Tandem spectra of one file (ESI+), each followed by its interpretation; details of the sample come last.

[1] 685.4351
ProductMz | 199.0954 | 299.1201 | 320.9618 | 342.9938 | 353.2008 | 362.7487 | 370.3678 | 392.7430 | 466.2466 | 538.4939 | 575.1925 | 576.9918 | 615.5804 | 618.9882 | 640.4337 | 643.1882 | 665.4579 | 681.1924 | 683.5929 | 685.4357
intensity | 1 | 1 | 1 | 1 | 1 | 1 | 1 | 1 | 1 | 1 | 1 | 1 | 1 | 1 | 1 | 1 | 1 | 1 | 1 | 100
The ion is C42H63NaO4P+. This ion alone may not settle the call. tR 381 s.

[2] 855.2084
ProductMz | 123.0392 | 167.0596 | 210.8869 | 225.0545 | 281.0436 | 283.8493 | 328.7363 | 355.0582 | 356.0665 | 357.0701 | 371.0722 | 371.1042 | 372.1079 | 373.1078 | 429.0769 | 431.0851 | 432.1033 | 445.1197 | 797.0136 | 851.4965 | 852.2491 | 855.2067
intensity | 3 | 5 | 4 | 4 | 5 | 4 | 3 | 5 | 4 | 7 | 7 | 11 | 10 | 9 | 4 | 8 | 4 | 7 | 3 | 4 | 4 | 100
Best ion formula, uncertain: C42H40NaO18+. A better scan would help confirm this. Estimated probability 0.74. tR 411 s.
Peak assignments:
  855.2067 = precursor
  225.0545 = C14H9O3+

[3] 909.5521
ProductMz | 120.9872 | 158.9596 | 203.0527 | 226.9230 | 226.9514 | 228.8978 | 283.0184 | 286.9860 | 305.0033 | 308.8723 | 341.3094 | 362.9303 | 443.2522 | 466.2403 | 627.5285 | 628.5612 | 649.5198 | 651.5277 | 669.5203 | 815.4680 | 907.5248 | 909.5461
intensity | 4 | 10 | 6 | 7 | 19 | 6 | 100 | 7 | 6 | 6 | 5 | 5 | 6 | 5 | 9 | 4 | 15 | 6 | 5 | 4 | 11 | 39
Best ion formula, uncertain: C47H83NaO13P+. Estimated probability 0.58. tR 448 s.
Peak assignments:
  909.5461 = precursor
  226.9230 = C3O10P+

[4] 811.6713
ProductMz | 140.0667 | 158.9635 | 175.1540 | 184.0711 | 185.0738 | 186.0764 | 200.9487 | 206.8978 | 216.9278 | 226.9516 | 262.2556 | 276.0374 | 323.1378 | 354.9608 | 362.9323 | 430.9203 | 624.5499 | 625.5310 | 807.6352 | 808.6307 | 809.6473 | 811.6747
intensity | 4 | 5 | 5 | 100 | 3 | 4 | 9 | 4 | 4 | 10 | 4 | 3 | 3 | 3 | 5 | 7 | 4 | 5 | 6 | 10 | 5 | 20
Ion C47H92N2O6P+, likely [M+H]+ of C47H91N2O6P; structure open. Estimated probability 0.83. tR 448 s.
Peak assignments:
  811.6747 = precursor
  184.0711 = C5H15NO4P+

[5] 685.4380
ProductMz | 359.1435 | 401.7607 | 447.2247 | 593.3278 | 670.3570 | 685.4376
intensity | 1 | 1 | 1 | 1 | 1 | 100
The ion is C42H63NaO4P+. This ion alone may not settle the call. tR 383 s.

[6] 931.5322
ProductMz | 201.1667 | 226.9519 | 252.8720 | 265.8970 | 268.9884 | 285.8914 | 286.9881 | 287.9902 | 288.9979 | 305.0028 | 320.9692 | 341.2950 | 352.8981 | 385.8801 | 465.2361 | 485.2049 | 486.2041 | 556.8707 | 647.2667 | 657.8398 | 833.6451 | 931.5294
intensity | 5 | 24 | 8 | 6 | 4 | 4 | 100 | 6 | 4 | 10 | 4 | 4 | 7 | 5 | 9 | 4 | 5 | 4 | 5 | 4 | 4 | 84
Probably PI 40:7, C49H81O13P, as [M+Na]+. A better scan would help confirm this. Estimated probability 0.70. tR 449 s.

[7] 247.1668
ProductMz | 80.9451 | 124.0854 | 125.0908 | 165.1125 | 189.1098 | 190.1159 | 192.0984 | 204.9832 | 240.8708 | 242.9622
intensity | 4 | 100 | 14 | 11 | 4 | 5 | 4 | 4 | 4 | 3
Best ion formula, uncertain: C12H19N6+. A better scan would help confirm this. Estimated probability 0.90. tR 404 s.
Peak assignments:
  165.1125 = C8H13N4+ (C4H6N2 lost)
  124.0854 = C6H10N3+ (C6H9N3 lost)

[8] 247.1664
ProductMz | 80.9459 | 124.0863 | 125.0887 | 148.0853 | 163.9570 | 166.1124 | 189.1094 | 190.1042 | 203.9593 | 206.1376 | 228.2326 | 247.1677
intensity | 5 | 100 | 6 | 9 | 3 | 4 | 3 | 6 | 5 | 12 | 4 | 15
Best ion formula, uncertain: C12H19N6+. A better scan would help confirm this. Estimated probability 0.90. tR 428 s.
Peak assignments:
  247.1677 = precursor
  206.1376 = C10H16N5+ (C2H3N lost)
  148.0853 = C8H10N3+ (C4H9N3 lost)
  124.0863 = C6H10N3+ (C6H9N3 lost)

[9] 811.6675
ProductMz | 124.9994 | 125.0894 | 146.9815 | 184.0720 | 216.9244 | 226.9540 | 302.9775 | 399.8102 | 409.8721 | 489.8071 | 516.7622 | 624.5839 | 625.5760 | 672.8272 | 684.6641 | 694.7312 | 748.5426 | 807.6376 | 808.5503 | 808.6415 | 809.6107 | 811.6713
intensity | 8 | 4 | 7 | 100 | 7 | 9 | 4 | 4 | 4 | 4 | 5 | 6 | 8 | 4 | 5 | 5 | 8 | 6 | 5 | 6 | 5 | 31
Probably SM 42:3;O2, C47H91N2O6P, as [M+H]+. Estimated probability 0.79. tR 446 s.
Peak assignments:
  811.6713 = precursor
  684.6641 = C46H86NO2+ (CH6NO4P lost)
  184.0720 = C5H15NO4P+
  124.9994 = C2H6O4P+

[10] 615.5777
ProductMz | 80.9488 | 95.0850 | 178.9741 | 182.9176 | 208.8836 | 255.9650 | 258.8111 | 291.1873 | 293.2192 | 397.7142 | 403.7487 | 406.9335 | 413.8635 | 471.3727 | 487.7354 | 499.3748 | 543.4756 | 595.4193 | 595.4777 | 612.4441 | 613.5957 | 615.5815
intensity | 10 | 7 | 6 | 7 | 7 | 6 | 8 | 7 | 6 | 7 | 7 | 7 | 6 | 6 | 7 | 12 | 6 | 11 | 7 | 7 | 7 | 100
Best ion formula, uncertain: C38H76N2NaO2+. This ion alone may not settle the call. tR 381 s.

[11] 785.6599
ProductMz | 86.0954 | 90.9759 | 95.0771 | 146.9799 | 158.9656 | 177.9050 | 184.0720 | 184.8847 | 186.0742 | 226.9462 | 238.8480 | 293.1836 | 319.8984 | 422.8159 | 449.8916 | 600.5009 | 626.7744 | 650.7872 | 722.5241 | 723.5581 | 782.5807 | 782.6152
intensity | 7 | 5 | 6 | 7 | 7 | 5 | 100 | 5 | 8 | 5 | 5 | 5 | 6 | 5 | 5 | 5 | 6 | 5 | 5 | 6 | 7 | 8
Tentatively the lipid SM 40:2;O2 (C45H89N2O6P, [M+H]+). A better scan would help confirm this. Estimated probability 0.69. tR 447 s.
Peak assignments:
  184.0720 = C5H15NO4P+
  86.0954 = C5H12N+

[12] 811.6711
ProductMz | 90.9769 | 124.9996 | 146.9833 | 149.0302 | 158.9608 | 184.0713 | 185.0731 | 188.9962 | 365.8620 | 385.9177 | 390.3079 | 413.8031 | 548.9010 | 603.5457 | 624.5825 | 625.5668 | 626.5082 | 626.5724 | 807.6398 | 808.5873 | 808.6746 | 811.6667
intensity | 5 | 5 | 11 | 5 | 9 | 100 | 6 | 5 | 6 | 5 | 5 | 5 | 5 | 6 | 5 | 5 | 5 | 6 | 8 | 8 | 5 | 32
Ion C47H92N2O6P+, likely [M+H]+ of C47H91N2O6P; structure open. Estimated probability 0.80. tR 447 s.
Peak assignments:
  811.6667 = precursor
  625.5668 = C39H78O3P+ (C8H14N2O3 lost)
  184.0713 = C5H15NO4P+
  146.9833 = C4H4O4P+
  124.9996 = C2H6O4P+

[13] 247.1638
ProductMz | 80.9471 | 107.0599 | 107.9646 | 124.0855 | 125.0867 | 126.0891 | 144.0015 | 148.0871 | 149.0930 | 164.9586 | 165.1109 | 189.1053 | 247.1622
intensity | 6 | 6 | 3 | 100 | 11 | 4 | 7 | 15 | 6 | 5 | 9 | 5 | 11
Best ion formula, uncertain: C12H19N6+. Estimated probability 0.74. tR 437 s.
Peak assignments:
  148.0871 = C8H10N3+ (C4H9N3 lost)
  124.0855 = C6H10N3+ (C6H9N3 lost)
  107.0599 = C6H7N2+ (C6H12N4 lost)

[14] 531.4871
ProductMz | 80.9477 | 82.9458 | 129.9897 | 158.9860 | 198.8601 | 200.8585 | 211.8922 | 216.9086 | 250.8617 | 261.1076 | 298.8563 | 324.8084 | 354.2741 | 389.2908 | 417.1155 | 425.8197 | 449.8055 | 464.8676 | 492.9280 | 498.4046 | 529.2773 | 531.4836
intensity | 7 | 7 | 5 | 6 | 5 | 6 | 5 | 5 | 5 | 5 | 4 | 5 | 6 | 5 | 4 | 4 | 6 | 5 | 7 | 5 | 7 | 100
The ion is C32H64N2NaO2+. This ion alone may not settle the call. tR 424 s.

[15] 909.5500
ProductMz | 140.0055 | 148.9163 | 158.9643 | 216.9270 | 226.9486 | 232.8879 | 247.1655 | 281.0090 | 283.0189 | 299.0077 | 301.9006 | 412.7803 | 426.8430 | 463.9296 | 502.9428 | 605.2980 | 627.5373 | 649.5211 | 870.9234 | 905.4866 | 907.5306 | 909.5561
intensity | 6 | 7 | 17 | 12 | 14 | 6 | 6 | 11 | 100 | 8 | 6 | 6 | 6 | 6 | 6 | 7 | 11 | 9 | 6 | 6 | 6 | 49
Best ion formula, uncertain: C47H83NaO13P+. Estimated probability 0.58. tR 447 s.
Peak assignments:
  605.2980 = C27H51NaO11P+
  247.1655 = C14H24NaO2+

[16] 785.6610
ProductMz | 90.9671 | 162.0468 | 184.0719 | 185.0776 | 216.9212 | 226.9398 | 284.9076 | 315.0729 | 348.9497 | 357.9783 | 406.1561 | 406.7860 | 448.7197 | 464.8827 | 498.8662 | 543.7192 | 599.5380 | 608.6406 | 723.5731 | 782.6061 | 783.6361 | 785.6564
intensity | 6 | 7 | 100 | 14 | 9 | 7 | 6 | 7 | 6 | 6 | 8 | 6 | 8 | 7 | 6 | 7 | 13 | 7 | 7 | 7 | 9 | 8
Ion C45H90N2O6P+, likely [M+H]+ of C45H89N2O6P; structure open. A better scan would help confirm this. Estimated probability 0.73. tR 444 s.
Peak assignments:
  785.6564 = precursor
  723.5731 = C42H80N2O5P+ (C3H10O lost)
  184.0719 = C5H15NO4P+

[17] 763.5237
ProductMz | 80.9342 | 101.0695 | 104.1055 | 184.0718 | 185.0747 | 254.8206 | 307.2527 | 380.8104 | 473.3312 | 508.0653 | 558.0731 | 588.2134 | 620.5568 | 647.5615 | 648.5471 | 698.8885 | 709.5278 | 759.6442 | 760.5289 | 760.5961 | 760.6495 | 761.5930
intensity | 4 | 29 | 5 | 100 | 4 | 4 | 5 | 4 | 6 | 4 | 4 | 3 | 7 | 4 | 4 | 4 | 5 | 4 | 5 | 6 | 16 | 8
Tentatively the lipid PS 33:2 (C39H72NO10P, [M+NH4]+). Estimated probability 0.58. tR 381 s.
Peak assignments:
  473.3312 = C21H50N2O7P+
  184.0718 = C5H15NO4P+
  104.1055 = C5H14NO+
  101.0695 = C4H9N2O+

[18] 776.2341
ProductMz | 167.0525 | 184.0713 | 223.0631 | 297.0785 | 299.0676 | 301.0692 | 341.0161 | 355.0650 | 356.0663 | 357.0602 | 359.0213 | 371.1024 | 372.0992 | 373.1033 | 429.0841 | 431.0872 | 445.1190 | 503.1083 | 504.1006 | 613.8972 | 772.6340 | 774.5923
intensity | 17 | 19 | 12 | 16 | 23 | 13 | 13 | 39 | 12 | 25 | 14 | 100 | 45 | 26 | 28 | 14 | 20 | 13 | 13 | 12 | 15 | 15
Reads as siloxane background ion. A better scan would help confirm this. Estimated probability 0.93. tR 387 s.

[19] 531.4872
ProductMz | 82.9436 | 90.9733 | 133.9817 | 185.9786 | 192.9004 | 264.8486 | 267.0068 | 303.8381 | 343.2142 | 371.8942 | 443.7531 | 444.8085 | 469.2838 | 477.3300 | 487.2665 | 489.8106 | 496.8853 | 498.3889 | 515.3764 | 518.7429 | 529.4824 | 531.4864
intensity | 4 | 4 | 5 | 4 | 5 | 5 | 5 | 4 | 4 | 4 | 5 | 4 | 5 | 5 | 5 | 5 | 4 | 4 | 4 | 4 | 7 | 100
The ion is C32H64N2NaO2+. This ion alone may not settle the call. tR 424 s.

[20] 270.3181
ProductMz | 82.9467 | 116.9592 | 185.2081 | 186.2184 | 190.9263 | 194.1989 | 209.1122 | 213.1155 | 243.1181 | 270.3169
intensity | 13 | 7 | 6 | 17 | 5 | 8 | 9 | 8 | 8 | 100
Best ion formula, uncertain: C18H40N+. A better scan would help confirm this. tR 428 s.

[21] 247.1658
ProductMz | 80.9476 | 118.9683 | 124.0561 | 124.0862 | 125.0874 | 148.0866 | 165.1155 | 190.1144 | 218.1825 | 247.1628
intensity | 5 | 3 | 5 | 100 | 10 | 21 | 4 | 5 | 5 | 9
Best ion formula, uncertain: C12H19N6+. A better scan would help confirm this. Estimated probability 0.90. tR 439 s.
Peak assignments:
  247.1628 = precursor
  148.0866 = C8H10N3+ (C4H9N3 lost)
  124.0862 = C6H10N3+ (C6H9N3 lost)

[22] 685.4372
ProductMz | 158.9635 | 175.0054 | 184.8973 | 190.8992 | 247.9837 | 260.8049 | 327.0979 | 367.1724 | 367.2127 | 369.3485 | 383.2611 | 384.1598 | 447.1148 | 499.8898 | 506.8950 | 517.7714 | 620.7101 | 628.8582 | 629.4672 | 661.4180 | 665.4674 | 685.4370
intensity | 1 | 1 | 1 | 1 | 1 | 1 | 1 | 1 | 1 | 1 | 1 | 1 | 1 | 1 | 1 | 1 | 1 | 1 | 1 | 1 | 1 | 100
The ion is C42H63NaO4P+. This ion alone may not settle the call. tR 380 s.

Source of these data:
Source: Homo sapiens
Mass spectrometer: maXis
Study: DrugMetabolism
Tags: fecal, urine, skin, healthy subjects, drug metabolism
